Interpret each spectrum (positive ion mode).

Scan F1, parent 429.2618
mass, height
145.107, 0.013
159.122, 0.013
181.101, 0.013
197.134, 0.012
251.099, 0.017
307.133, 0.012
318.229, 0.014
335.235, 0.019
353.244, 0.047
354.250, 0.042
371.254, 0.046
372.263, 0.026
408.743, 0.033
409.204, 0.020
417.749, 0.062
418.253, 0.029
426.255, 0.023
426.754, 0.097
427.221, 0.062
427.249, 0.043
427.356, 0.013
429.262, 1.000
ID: Ion formula C24H38NaO5+; adduct and structure open. Eluted at 4.2 min.

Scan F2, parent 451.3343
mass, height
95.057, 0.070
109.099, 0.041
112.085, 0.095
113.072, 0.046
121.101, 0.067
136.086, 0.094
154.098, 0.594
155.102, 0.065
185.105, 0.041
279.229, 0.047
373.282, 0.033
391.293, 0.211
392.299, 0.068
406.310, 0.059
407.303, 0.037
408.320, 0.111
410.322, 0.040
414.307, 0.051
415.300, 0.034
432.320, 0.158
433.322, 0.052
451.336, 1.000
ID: By mass alone: 121.101 C9H13+, 113.072 C5H9N2O+. No formula scored well. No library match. Eluted at 4.3 min.

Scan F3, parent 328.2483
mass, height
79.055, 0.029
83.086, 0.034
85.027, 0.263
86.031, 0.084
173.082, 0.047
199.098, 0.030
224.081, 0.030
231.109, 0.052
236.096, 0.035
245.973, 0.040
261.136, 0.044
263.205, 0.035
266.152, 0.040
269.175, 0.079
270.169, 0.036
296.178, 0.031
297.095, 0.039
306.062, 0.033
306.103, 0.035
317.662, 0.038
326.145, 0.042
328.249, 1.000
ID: Best ion formula, uncertain: C18H34NO4+. Eluted at 4.3 min.

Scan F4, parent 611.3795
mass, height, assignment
127.110, 0.145, 
147.118, 0.189, C11H15+
173.135, 0.162, 
181.102, 0.101, C14H13+
199.150, 0.227, C15H19+
213.163, 0.170, C16H21+
273.219, 0.107, C19H29O+
299.235, 0.112, C21H31O+
363.314, 0.247, 
381.315, 1.000, C27H41O+
382.314, 0.219, 
399.326, 0.189, C27H43O2+
400.335, 0.184, 
414.302, 0.411, 
415.314, 0.131, 
432.315, 0.244, 
503.512, 0.112, 
539.333, 0.164, C33H47O6+ (loss of H8O4)
557.347, 0.660, C33H49O7+ (loss of 3 H2O)
558.347, 0.334, 
575.360, 0.291, C33H51O8+ (loss of 2 H2O)
576.362, 0.326, 
ID: Best ion formula, uncertain: C33H55O10+. Confidence 0.80. Eluted at 4.3 min.

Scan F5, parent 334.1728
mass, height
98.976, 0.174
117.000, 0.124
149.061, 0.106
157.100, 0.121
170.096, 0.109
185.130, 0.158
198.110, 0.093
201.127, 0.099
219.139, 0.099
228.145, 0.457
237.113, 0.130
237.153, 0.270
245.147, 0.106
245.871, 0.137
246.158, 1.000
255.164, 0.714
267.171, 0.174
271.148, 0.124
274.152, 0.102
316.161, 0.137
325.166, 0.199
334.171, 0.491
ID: Losses from the precursor: H2O to 316.161, C2H4O2 to 274.152. No formula scored well. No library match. Eluted at 4.3 min.

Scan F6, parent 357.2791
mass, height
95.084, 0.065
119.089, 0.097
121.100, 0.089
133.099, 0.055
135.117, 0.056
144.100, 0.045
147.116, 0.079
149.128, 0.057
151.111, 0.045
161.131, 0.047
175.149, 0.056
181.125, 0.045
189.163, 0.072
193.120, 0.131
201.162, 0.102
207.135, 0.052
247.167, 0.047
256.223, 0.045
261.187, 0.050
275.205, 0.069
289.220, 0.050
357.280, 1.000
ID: Ion formula C24H37O2+; adduct and structure open. Eluted at 4.4 min.

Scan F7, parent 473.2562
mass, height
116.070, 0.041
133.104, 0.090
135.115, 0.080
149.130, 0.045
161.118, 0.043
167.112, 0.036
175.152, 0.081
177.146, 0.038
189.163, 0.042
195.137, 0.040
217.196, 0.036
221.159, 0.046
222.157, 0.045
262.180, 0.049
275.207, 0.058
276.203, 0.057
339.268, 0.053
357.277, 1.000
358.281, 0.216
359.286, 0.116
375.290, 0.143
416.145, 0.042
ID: Ion C24H41O7S+, likely [M+H]+ of C24H40O7S; structure open. Some main peaks are unassigned, so the spectrum may be mixed. Eluted at 4.4 min.

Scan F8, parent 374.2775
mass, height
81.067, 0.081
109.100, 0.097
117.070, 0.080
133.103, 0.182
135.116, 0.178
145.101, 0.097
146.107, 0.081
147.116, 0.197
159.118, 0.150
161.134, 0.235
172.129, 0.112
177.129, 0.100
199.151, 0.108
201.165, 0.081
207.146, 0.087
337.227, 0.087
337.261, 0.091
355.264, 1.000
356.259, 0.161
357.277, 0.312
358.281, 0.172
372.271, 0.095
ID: By mass alone: 145.101 C11H13+, 117.070 C9H9+. No formula scored well. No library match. Eluted at 4.4 min.

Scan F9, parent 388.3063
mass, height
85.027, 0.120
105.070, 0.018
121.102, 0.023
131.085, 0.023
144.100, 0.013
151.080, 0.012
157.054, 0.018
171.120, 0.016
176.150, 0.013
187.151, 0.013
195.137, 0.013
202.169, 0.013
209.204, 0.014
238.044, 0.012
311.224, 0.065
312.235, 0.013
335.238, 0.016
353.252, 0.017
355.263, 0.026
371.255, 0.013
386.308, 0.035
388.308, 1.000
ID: Best ion formula, uncertain: C21H42NO5+. Eluted at 4.4 min.

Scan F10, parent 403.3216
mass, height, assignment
113.096, 0.126, C7H13O+
129.088, 0.118, 
133.100, 0.126, C10H13+
135.120, 0.104, 
161.132, 0.123, C12H17+
171.112, 0.151, 
187.152, 0.145, 
213.164, 0.167, C16H21+
215.180, 0.282, C16H23+
228.155, 0.123, 
241.195, 0.126, C18H25+
253.202, 0.134, 
254.193, 0.112, 
257.176, 0.101, 
266.230, 0.110, 
323.279, 0.151, 
349.295, 0.255, 
350.280, 0.096, 
367.298, 0.195, C26H39O+ (loss of 2 H2O)
385.311, 1.000, C26H41O2+ (loss of H2O)
386.315, 0.400, 
403.322, 0.400, C26H43O3+ (precursor)
ID: Best ion formula, uncertain: C26H43O3+. Confidence 0.88. Eluted at 4.5 min.

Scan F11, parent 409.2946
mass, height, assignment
112.051, 0.095, 
114.069, 0.144, 
133.099, 0.131, 
157.101, 0.139, C12H13+
159.116, 0.139, C12H15+
163.154, 0.090, 
173.130, 0.105, 
195.135, 0.082, 
199.146, 0.113, C15H19+
215.186, 0.090, 
235.168, 0.111, C15H23O2+
299.081, 0.098, 
337.260, 0.206, 
345.277, 0.093, C23H37O2+ (loss of CH2O2 + H2O)
352.797, 0.082, 
355.186, 0.098, 
355.264, 0.581, C24H35O2+ (loss of 3 H2O)
356.273, 0.211, 
357.273, 0.144, 
373.232, 0.121, 
373.274, 1.000, C24H37O3+ (loss of 2 H2O)
391.291, 0.085, 
ID: Best ion formula, uncertain: C24H41O5+. Class: Steroids and steroid derivatives. Confidence 0.89. Eluted at 4.5 min.

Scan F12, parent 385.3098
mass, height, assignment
81.068, 0.105, 
83.087, 0.119, 
85.028, 1.000, C4H5O2+
95.085, 0.139, C7H11+
107.080, 0.097, 
111.082, 0.159, C7H11O+
119.048, 0.082, C8H7O+
121.099, 0.091, 
125.124, 0.082, 
143.084, 0.102, C11H11+
147.119, 0.099, 
161.132, 0.156, C12H17+
163.144, 0.270, 
181.160, 0.131, C12H21O+
209.188, 0.088, 
213.075, 0.094, 
216.185, 0.097, 
238.936, 0.097, 
275.203, 0.082, 
311.101, 0.085, 
311.224, 0.182, 
323.275, 0.097, C24H35+ (loss of C2H6O2)
ID: Best ion formula, uncertain: C26H41O2+. This scan alone may not settle the call. Confidence 0.85. Eluted at 4.5 min.
Candidates for C26H40O2 [M+H]+, with the chance of each: CC(=O)C=CCC(C)C1CCC2C3CC=C4CC(O)CCC4(C)C3CCC12C 7%; C=CC1CCC2C(CC3C4CCC5C(C)(C)C(O)CCC56CC46CCC23C)O1 6%; not listed 87%

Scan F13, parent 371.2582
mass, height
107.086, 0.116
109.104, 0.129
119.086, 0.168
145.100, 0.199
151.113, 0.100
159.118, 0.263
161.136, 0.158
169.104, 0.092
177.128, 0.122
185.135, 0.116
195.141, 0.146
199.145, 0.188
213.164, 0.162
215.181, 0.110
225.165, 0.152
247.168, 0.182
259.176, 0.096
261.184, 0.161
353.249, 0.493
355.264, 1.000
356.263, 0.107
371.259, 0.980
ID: Ion formula C24H35O3+; adduct and structure open. Eluted at 4.5 min.

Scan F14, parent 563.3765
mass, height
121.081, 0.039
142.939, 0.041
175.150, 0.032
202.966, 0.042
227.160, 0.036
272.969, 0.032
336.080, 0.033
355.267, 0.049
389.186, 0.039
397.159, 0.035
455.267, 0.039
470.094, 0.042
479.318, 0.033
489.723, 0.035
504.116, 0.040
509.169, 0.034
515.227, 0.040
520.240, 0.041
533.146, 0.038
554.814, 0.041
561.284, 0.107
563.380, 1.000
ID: Best ion formula, uncertain: C27H56NaO10+. Another ion of the same compound would help confirm this. Eluted at 4.6 min.

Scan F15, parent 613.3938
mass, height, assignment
127.110, 0.097, C8H15O+
141.018, 0.100, C6H5O4+
159.030, 0.046, 
161.134, 0.072, 
175.152, 0.047, 
189.162, 0.062, C14H21+
201.166, 0.067, 
203.180, 0.039, 
213.165, 0.067, C16H21+
215.179, 0.072, C16H23+
255.211, 0.084, C19H27+
297.258, 0.050, C22H33+
365.323, 0.173, 
383.333, 1.000, C27H43O+
384.336, 0.299, 
385.334, 0.056, C23H45O4+
401.341, 0.292, C27H45O2+
402.348, 0.133, 
419.356, 0.073, 
541.361, 0.046, 
559.367, 0.059, C33H51O7+ (loss of 3 H2O)
577.380, 0.066, 
ID: [M+H]+ of C33H56O10; a weak lead is cholestane-3,7,12,25-tetrol-3-glucuronide, CC(CCCC(C)(C)O)C1CCC2C3C(O)CC4CC(OC5OC(C(=O)O)C(O)C(O)C5O)CCC4(C)C3CC(O)C12C or something close to it. Confidence 0.51. Eluted at 4.6 min.
Candidates for C33H56O10 [M+H]+, with the chance of each: cholestane-3,7,12,25-tetrol-3-glucuronide, CC(CCCC(C)(C)O)C1CCC2C3C(O)CC4CC(OC5OC(C(=O)O)C(O)C(O)C5O)CCC4(C)C3CC(O)C12C 20%; not listed 80%

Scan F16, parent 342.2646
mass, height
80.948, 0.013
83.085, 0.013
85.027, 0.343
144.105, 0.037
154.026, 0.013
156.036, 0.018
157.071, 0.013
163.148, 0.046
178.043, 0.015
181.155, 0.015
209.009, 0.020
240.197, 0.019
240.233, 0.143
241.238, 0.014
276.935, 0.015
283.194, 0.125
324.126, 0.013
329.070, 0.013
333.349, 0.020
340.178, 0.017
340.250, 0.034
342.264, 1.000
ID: Ion formula C19H36NO4+; adduct and structure open. This scan alone may not settle the call. Eluted at 4.6 min.

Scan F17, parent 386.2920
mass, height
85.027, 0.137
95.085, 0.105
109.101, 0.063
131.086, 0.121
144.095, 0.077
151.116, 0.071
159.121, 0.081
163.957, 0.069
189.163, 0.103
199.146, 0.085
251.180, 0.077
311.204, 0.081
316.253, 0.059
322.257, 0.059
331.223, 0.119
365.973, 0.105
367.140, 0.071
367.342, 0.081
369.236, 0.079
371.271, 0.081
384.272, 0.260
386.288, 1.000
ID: Best ion formula, uncertain: C21H40NO5+. This scan alone may not settle the call. Eluted at 4.7 min.

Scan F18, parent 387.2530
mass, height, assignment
83.084, 0.067, C6H11+
85.028, 0.208, C4H5O2+
95.085, 0.253, C7H11+
109.103, 0.057, 
123.118, 0.079, C9H15+
131.083, 0.068, 
144.105, 0.094, 
149.131, 0.062, C11H17+
155.088, 0.067, 
165.165, 0.129, C12H21+
171.117, 0.062, C13H15+
173.095, 0.074, C12H13O+
183.175, 0.215, C12H23O+
311.198, 0.148, C21H27O2+ (loss of C3H8O2)
325.208, 0.056, 
327.225, 0.062, 
351.233, 0.078, C24H31O2+ (loss of 2 H2O)
367.331, 0.138, 
369.244, 0.772, C24H33O3+ (loss of H2O)
370.248, 0.074, 
385.271, 0.049, 
387.255, 1.000, C24H35O4+ (precursor)
ID: Best ion formula, uncertain: C24H35O4+. Confidence 0.56. Eluted at 4.7 min.

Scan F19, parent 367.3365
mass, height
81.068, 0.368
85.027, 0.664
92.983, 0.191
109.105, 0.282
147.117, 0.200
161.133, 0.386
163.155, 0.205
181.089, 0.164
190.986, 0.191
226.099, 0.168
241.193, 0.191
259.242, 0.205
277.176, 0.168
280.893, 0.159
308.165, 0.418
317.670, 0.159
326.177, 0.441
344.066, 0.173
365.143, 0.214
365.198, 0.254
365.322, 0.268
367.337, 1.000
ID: By mass alone: 163.155 C6H19N4O+, 161.133 C12H17+, 147.117 C11H15+. No formula scored well. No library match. Eluted at 4.7 min.

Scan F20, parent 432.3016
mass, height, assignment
119.035, 0.061, C5H3N4+
121.103, 0.073, 
127.111, 0.048, C8H15O+
131.080, 0.050, 
136.061, 1.000, C5H6N5+
137.066, 0.050, 
139.054, 0.082, C11H7+
146.030, 0.045, 
146.104, 0.069, 
146.167, 0.054, 
160.998, 0.047, 
165.059, 0.047, 
172.939, 0.045, 
173.137, 0.058, 
226.947, 0.052, 
295.222, 0.048, 
320.913, 0.080, 
326.914, 0.058, 
359.176, 0.047, 
378.096, 0.052, 
409.469, 0.047, 
419.325, 0.091, 
ID: Best ion formula, uncertain: C23H38N5O3+. This scan alone may not settle the call. Confidence 0.73. Eluted at 4.7 min.
Candidates for C23H37N5O3 [M+H]+, with the chance of each: O=C(O)CCCCCCCCCCCCCCCCC(=O)Nc1ncnc2nc[nH]c12 (in silico) 10%; 10-(6-aminopurin-9-yl)-8-oxooctadecanoic acid, CCCCCCCCC(CC(=O)CCCCCCC(=O)O)n1cnc2c(N)ncnc21 4%; not listed 86%

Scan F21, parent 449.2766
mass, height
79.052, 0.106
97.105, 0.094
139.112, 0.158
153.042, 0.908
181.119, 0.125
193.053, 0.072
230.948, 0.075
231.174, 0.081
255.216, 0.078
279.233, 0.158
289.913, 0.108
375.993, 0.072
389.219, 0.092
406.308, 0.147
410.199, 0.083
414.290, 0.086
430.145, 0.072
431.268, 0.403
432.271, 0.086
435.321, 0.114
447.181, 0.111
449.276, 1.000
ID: Formula candidates: C23H37N4O5+ 0.16. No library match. Eluted at 4.7 min.

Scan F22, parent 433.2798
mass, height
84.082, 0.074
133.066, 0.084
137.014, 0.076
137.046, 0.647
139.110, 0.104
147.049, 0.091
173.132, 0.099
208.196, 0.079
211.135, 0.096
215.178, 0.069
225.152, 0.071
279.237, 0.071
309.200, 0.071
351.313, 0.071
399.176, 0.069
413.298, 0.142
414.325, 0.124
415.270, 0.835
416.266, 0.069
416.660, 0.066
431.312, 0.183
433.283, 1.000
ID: Losses from the precursor: H2O to 415.270. By mass alone: 173.132 C13H17+, 84.082 C5H10N+. No formula scored well. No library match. Eluted at 4.8 min.

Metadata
Species: Homo sapiens
Acquired on: impact
Material: feces
Clinical group: healthy
Time: day 2
Extract: ethanol-water (9:1)
Method: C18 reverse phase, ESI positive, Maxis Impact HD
Dataset: Malawi Legume Study
MassIVE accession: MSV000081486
